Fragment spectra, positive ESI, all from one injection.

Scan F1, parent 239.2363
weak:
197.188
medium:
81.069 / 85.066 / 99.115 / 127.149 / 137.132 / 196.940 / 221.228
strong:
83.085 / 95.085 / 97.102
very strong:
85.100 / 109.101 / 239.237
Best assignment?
[M+H-H2O]+ of C16H32O2; a weak lead is Palmitic acid, CCCCCCCCCCCCCCCC(=O)O or something close to it. Class: Fatty Acyls. A better scan would help confirm this. Elutes at 7.7 min.
Ranked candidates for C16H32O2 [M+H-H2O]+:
  Palmitic acid, CCCCCCCCCCCCCCCC(=O)O 0.59
  something else 0.41
Peak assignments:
  81.069 C6H9+
  83.085 C6H11+
  85.100 C6H13+
  95.085 C7H11+
  109.101 C8H13+
  137.132 C10H17+
  239.237 C16H31O+ precursor

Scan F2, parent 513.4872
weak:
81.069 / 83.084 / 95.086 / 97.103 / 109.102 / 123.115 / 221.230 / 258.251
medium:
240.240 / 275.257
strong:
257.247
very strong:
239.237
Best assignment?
Tentative composition C32H65O4+. A better scan would help confirm this. Elutes at 7.7 min.
Peak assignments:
  81.069 C6H9+
  95.086 C7H11+
  239.237 C16H31O+
  257.247 C16H33O2+
  275.257 C16H35O3+

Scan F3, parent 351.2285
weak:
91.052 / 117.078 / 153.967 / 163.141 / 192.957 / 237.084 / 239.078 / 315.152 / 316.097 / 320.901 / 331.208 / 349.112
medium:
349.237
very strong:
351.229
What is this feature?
Tentative composition C22H32NaO2+. Another ion of the same compound would help confirm this. Elutes at 6.9 min.

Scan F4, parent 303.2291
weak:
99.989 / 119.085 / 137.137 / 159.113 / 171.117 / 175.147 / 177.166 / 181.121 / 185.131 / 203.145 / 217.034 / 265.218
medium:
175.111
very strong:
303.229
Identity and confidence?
Tentative composition C18H32NaO2+. A better scan would help confirm this. Elutes at 7.1 min.

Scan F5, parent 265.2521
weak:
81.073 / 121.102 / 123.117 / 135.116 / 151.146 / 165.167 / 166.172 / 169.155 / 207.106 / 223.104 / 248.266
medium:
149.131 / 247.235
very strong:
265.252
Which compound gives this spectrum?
The ion is C18H33O+. Elutes at 8.0 min.

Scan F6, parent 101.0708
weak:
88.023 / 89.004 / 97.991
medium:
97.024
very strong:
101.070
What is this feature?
Likely formula C4H8N2O ([M+H]+, ion C4H9N2O+). Elutes at 7.9 min.

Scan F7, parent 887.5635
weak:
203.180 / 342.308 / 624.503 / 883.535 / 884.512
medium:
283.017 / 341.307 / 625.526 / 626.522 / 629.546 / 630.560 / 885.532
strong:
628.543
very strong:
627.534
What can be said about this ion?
Likely the lipid PI 38:4 (C47H83O13P, [M+H]+). Elutes at 7.5 min.
Peak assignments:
  627.534 C41H71O4+
  628.543 C41H72O4+•

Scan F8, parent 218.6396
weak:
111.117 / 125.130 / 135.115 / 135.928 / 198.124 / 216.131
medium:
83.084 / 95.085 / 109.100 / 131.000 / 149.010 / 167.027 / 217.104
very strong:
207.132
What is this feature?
Formula: undetermined. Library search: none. Elutes at 7.2 min.

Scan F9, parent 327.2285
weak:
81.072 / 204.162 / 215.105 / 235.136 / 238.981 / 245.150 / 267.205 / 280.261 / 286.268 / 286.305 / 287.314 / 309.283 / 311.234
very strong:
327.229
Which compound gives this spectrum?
Tentative composition C20H32NaO2+. A better scan would help confirm this. Elutes at 7.1 min.

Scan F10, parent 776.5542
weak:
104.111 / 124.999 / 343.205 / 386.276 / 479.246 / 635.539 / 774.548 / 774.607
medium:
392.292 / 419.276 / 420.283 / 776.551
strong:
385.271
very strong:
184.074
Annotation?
The ion is C45H79NO7P+. A better scan would help confirm this. Elutes at 7.5 min.
Peak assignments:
  124.999 C2H6O4P+
  184.074 C5H15NO4P+
  343.205 C25H27O+
  385.271 C18H42O6P+
  392.292 C20H43NO4P+
  635.539 C43H71O3+

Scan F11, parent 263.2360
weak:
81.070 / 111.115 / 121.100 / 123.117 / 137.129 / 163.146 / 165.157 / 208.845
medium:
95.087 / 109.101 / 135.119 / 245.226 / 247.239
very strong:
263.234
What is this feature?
Losses from the precursor: H2O to 245.226. By mass alone: 123.117 C9H15+, 121.100 C9H13+, 109.101 C8H13+, 81.070 C6H9+. Formula: undetermined. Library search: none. Elutes at 7.1 min.

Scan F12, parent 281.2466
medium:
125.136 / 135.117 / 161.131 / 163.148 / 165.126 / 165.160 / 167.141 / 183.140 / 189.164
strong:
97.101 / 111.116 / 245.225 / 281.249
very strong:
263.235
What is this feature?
Tentatively the lipid FA 18:2 (C18H32O2, [M+H]+). Elutes at 7.1 min.
Peak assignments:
  97.101 C7H13+
  111.116 C8H15+
  135.117 C10H15+
  163.148 C12H19+
  165.126 C11H17O+
  245.225 C18H29+ (loss of 2 H2O)
  263.235 C18H31O+ (loss of H2O)
  281.249 C18H33O2+ precursor

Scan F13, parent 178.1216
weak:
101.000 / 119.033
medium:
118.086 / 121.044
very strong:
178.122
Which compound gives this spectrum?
The ion is C11H16NO+. A better scan would help confirm this. Elutes at 7.4 min.

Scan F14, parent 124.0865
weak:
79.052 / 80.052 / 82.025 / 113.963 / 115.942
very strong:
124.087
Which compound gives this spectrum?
Likely formula C6H9N3 ([M+H]+, ion C6H10N3+). Elutes at 7.1 min.

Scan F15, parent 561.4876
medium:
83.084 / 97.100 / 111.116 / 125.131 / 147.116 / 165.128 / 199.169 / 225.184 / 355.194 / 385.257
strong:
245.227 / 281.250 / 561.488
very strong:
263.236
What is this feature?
Tentative composition C36H65O4+. A better scan would help confirm this. Elutes at 7.2 min.

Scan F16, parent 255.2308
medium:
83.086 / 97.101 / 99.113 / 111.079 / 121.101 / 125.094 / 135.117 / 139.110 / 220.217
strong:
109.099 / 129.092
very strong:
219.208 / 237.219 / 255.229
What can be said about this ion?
By mass alone: 97.101 C7H13+, 83.086 C6H11+. Formula: undetermined. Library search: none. Elutes at 6.8 min.

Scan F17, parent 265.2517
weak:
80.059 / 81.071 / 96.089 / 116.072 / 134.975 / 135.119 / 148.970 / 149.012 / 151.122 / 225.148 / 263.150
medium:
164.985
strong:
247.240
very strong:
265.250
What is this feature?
Losses from the precursor: H2O to 247.240. Formula: undetermined. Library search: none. Elutes at 7.2 min.

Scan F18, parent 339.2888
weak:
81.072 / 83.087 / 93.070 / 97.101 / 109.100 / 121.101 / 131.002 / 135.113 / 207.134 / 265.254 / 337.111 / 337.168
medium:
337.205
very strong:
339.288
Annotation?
Tentative composition C21H39O3+. Elutes at 7.2 min.

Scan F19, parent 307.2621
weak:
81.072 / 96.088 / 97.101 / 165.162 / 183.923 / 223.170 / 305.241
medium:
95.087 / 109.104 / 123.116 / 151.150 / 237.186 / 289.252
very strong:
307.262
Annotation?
The ion is C20H35O2+. Elutes at 7.6 min.

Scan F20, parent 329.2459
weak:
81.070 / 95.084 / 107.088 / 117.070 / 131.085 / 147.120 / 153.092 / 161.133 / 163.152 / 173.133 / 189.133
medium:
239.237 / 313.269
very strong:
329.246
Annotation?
The ion is C22H33O2+. A better scan would help confirm this. Elutes at 6.9 min.

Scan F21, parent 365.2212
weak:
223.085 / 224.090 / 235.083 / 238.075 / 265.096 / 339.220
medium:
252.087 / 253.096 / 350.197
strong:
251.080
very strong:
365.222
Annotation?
Likely formula C23H28N2O2 ([M+H]+, ion C23H29N2O2+). A better scan would help confirm this. Elutes at 8.1 min.
Ranked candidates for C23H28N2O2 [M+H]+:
  CCCCNc1ccc(N(C)CCCC)c2c1C(=O)c1ccccc1C2=O (in silico) 0.04
  1-(methylamino)-4-(octylamino)anthracene-9,10-dione, CCCCCCCCNc1ccc(NC)c2c1C(=O)c1ccccc1C2=O 0.03
  CC(C)CNc1ccc(N(C)CC(C)C)c2c1C(=O)c1ccccc1C2=O (in silico) 0.03
  something else 0.90
Peak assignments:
  223.085 C14H11N2O+
  251.080 C15H11N2O2+
  253.096 C15H13N2O2+
  265.096 C16H13N2O2+
  350.197 C22H26N2O2+•
  365.222 C23H29N2O2+ precursor

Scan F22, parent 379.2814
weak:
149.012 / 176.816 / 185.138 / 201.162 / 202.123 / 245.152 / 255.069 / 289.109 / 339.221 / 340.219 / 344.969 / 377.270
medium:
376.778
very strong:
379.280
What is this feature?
Tentative composition C21H40NaO4+. May be an in-source fragment. Elutes at 7.0 min.

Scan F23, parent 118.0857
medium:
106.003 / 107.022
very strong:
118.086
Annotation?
Tentative composition C5H12NO2+. Elutes at 7.3 min.

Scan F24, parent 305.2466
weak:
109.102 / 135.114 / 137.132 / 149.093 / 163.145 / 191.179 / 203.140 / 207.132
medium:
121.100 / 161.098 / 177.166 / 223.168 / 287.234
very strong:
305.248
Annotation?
The ion is C20H33O2+. Elutes at 7.1 min.

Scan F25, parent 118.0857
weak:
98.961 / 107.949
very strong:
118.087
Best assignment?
Tentative composition C5H12NO2+. A better scan would help confirm this. Elutes at 7.7 min.

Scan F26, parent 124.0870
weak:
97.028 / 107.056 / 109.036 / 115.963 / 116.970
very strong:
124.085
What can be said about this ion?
The ion is C6H10N3+. A better scan would help confirm this. Elutes at 7.6 min.

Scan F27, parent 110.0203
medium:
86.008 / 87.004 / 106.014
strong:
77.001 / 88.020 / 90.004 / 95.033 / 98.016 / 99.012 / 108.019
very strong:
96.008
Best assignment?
Formula: undetermined. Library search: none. Elutes at 6.7 min.

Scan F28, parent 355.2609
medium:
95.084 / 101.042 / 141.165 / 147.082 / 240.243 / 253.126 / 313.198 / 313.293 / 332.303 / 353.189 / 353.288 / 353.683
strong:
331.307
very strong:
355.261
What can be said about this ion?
Tentative composition C22H36NaO2+. Another ion of the same compound would help confirm this. Elutes at 8.1 min.

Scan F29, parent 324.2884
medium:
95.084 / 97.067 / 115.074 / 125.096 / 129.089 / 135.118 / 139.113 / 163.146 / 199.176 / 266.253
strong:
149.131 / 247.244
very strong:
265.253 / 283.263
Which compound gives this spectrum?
Tentative composition C20H38NO2+. A better scan would help confirm this. Elutes at 8.1 min.

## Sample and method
Acquired on: maXis
Study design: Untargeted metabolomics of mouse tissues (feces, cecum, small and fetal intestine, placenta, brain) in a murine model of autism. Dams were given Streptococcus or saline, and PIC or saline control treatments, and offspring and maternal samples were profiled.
Sample metadata: run type: pooled QC
Data set: CalTech murine model autism study
Repository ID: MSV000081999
